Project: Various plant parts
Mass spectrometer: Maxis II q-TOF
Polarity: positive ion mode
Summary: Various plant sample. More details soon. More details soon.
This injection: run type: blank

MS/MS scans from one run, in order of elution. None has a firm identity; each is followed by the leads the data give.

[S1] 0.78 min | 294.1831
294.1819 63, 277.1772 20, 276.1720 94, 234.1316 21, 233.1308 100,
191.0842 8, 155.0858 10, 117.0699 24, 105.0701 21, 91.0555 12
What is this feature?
[M+H]+ of C20H23NO; best candidate, uncertain: Amitriptylinoxide, C[N+](C)([O-])CCC=C1c2ccccc2CCc2ccccc21. Class: Dibenzocycloheptenes. Confidence 0.63.
Chance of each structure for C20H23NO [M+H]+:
Amitriptylinoxide, C[N+](C)([O-])CCC=C1c2ccccc2CCc2ccccc21: 63%
C[N+](C)([O-])CCCC12CC(c3ccccc31)c1ccccc12: 4%
none of these: 33%
Assigned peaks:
294.1819 C20H24NO+ precursor
276.1720 C20H22N+ (loss of H2O)
233.1308 C18H17+ (loss of C2H7NO)
191.0842 C15H11+
155.0858 C12H11+
117.0699 C9H9+
105.0701 C8H9+
91.0555 C7H7+

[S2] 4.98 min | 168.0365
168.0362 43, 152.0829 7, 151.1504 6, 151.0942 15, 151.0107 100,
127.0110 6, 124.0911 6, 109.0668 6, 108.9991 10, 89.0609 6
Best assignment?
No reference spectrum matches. Formula candidates: C4H7N3NaO3+ 0.08. Precursor loses NH3 to 151.0107.

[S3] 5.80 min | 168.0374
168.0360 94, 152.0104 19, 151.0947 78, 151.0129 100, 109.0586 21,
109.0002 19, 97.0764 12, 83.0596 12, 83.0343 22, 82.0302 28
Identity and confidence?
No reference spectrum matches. No formula scored well.
